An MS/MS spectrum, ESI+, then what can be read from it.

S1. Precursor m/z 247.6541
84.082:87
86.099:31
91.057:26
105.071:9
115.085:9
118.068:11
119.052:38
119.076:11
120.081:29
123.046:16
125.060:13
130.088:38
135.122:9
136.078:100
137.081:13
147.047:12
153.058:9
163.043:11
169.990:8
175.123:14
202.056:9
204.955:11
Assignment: Unknown. tR 134 s.

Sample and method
Sample origin: Mus musculus
MS platform: maXis
Material: heart tissue
Health: uninfected control
Dataset: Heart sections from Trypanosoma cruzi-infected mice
